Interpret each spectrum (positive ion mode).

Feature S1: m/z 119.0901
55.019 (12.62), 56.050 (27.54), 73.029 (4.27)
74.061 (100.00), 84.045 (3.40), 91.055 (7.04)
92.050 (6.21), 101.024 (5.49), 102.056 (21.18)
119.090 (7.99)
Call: No annotation. tR 59 s.

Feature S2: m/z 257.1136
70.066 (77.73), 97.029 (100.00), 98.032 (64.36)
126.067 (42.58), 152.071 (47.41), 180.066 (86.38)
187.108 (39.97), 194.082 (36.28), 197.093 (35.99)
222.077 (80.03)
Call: Losses from the precursor: H2O + NH3 to 222.077, C2H4O2 to 197.093. Likely formula C11H16N2O5 ([M+H]+, ion C11H17N2O5+). Confidence 0.79. tR 58 s.
Candidates for C11H16N2O5 [M+H]+, with the chance of each: NC(=O)CCC(NCc1ccc(CO)o1)C(=O)O, p=20%; other, p=80%

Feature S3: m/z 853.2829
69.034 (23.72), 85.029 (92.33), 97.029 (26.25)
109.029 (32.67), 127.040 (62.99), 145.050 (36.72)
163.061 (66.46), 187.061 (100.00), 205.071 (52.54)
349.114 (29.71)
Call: Ion formula probably C32H53O26+. Confidence 0.79. tR 59 s.

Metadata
Species: Cyrtopodium glutiniferum
Instrument: Q Exactive Plus
Study design: Extracts of the orchid Cyrtopodium glutiniferum from the Brazilian Atlantic Forest were profiled by LC-MS for bioprospecting of potentially therapeutic compounds. Runs come from two sample groups, each with three samples injected in triplicate.
Preparation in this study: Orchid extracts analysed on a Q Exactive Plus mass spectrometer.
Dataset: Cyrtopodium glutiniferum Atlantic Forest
